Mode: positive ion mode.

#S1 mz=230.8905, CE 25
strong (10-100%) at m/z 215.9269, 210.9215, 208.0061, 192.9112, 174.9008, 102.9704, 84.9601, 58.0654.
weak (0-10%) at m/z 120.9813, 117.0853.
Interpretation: Likely inorganic or metal-containing ion. (p = 0.80).

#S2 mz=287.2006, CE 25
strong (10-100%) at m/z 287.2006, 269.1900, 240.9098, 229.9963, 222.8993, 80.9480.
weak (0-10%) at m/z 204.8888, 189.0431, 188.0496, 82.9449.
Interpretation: Ion formula C19H27O2+; adduct and structure open.

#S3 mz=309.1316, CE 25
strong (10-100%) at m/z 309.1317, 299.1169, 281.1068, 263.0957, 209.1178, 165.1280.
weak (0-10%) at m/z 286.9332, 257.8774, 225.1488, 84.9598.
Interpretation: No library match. Formula: undetermined. By mass alone: 165.1280 C11H17O+.

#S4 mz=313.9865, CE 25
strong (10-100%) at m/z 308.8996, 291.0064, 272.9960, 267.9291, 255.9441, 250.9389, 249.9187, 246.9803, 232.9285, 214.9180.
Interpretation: Likely inorganic or metal-containing ion. (p = 0.80).

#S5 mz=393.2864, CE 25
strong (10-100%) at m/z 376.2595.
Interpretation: Tentative composition C21H37N4O3+. A better scan would help confirm this. (p = 0.87).

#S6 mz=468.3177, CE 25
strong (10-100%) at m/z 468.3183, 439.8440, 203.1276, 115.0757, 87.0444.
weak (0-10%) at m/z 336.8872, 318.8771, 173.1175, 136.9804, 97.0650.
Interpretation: Fragments: 203.1276 C10H19O4+, 115.0757 C6H11O2+, 87.0444 C4H7O2+. Tentative composition C22H46NO9+. (p = 0.73).

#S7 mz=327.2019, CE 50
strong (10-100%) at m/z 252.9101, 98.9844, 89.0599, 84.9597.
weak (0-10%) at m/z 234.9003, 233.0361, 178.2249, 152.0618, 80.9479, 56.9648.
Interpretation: C14H31O8+; most likely C14H30O8 as [M+H]+. No structure assigned. Much of the strong signal is not assigned to this ion.

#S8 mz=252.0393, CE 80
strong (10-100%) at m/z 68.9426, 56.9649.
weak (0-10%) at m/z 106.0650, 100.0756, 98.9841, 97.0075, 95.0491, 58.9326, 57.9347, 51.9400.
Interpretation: Likely inorganic or metal-containing ion. (p = 0.80).

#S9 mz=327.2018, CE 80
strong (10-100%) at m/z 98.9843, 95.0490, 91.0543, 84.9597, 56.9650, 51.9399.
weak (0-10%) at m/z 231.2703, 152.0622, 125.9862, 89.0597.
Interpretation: Main product ions: 95.0490 C6H7O+, 91.0543 C7H7+, 89.0597 C4H9O2+. Tentative composition C14H31O8+. Much of the strong signal is not assigned to this ion.

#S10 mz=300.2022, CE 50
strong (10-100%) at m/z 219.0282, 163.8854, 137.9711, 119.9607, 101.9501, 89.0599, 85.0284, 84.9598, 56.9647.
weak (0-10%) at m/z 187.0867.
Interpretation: Peaks explained: 89.0599 C4H9O2+, 85.0284 C4H5O2+. Tentatively Hexaethylene glycol, OCCOCCOCCOCCOCCOCCO (C12H26O7, [M+NH4]+). Much of the strong signal is not assigned to this ion.

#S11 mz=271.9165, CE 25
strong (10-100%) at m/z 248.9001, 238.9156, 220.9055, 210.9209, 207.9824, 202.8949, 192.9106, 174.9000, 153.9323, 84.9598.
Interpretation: Likely inorganic or metal-containing ion. (p = 0.80).

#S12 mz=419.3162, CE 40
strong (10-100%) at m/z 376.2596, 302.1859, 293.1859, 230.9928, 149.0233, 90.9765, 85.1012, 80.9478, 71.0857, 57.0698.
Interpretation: Fragments: 149.0233 C8H5O3+, 85.1012 C6H13+, 71.0857 C5H11+, 57.0698 C4H9+. C26H43O4+; most likely C26H42O4 as [M+H]+. No structure assigned.

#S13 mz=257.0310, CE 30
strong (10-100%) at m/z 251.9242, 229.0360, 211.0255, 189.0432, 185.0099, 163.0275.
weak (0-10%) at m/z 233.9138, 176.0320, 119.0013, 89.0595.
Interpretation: Likely inorganic or metal-containing ion. A better scan would help confirm this. (p = 0.78).

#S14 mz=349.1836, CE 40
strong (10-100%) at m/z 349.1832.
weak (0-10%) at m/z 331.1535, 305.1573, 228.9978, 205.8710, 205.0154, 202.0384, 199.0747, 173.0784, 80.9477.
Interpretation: Fragments: 305.1573 C12H26NaO7+, 173.0784 C6H14NaO4+. Tentatively heptaethylene glycol, OCCOCCOCCOCCOCCOCCOCCO (C14H30O8, [M+Na]+).

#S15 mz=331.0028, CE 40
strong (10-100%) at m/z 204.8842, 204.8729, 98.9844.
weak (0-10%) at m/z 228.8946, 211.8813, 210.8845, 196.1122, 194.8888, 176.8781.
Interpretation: Likely inorganic or metal-containing ion. (p = 0.65).

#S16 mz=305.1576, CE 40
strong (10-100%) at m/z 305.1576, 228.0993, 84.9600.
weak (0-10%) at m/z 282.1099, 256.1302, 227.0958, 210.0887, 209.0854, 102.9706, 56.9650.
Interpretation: Ion formula C12H26NaO7+; adduct and structure open. Another ion of the same compound would help confirm this.

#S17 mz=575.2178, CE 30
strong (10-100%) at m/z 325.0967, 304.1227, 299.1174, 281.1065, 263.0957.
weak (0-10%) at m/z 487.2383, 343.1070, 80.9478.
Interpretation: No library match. Formula: undetermined.

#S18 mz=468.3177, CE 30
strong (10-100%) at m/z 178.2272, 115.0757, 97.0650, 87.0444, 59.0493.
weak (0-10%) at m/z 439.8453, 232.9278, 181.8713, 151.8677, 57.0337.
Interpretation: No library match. Ranked ion formulas (unconfirmed): C22H46NO9+ (score 0.44, explains 50%). By mass alone: 115.0757 C6H11O2+, 97.0650 C6H9O+, 87.0444 C4H7O2+, 59.0493 C3H7O+.

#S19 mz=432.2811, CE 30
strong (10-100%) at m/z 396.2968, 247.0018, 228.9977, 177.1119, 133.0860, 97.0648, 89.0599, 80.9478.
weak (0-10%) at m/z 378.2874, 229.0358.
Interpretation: [M+NH4]+ of C18H38O10, probably Nonaethylene glycol, OCCOCCOCCOCCOCCOCCOCCOCCOCCO. Class: Organooxygen compounds. A better scan would help confirm this. (p = 0.70).
Chance of each structure for C18H38O10 [M+NH4]+: Nonaethylene glycol, OCCOCCOCCOCCOCCOCCOCCOCCOCCO 70% | something else 30%

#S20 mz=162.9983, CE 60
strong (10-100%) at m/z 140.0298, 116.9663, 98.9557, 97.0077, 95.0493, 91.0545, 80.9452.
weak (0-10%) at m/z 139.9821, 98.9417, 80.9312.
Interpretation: Likely inorganic or metal-containing ion. A better scan would help confirm this. (p = 0.77).

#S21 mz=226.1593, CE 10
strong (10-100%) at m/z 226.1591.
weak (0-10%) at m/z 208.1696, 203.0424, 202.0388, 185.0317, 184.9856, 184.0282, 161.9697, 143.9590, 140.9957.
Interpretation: Ion formula C16H20N+; adduct and structure open. A better scan would help confirm this.

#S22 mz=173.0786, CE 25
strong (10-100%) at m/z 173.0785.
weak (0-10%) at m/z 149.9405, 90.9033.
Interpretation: Ion formula C6H14NaO4+; adduct and structure open. Another ion of the same compound would help confirm this.

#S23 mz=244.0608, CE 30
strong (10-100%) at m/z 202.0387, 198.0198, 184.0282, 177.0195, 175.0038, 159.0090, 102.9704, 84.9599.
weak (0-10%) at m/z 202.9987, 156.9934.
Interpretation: Likely calcium adduct ion: CaC8H13N4ONa+. (p = 0.72).

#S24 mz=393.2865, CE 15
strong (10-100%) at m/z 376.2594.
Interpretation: Tentative composition C21H37N4O3+. A better scan would help confirm this. (p = 0.87).

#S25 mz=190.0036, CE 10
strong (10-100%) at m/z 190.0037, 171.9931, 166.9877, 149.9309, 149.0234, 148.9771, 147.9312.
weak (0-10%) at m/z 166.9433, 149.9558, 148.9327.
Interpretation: Likely inorganic or metal-containing ion. (p = 0.80).

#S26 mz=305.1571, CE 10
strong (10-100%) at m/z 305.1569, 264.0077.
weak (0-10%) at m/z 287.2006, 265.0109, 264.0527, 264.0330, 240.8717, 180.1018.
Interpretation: Ion formula C12H26NaO7+; adduct and structure open. Another ion of the same compound would help confirm this.

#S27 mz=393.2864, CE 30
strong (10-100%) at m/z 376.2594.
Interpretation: Tentative composition C21H37N4O3+. (p = 0.89).

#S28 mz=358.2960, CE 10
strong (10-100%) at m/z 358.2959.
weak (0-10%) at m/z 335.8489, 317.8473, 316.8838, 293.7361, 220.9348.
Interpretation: Tentative composition C20H40NO4+. A better scan would help confirm this.

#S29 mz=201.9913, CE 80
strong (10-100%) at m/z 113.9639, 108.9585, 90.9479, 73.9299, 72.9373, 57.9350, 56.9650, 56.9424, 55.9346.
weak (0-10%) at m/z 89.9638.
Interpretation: Likely inorganic or metal-containing ion. (p = 0.80).

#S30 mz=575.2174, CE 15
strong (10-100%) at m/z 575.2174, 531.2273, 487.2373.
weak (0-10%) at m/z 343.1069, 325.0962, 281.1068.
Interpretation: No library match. Ranked ion formulas (unconfirmed): C27H35N4O8S+ (score 0.14, explains 93%). Mass differences fit CO2 to 531.2273.

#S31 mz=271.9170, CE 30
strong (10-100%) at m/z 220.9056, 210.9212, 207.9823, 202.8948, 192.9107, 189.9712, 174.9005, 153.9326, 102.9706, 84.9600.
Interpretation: Likely inorganic or metal-containing ion. A better scan would help confirm this. (p = 0.78).

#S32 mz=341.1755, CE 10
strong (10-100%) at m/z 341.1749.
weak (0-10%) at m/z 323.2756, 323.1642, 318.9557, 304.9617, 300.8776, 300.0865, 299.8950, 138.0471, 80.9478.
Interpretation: Tentative composition C21H25O4+. A better scan would help confirm this.

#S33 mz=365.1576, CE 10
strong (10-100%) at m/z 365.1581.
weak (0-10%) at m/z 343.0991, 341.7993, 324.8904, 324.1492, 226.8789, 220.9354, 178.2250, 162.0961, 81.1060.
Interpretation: Ion formula C14H30KO8+; adduct and structure open. Another ion of the same compound would help confirm this.

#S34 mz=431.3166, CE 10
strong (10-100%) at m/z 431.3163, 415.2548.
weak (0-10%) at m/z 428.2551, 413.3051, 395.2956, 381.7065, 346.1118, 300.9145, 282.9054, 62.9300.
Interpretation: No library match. Formula: undetermined. Mass differences fit H2O to 413.3051, 2 H2O to 395.2956.

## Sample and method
Study organism: Homo sapiens
Study: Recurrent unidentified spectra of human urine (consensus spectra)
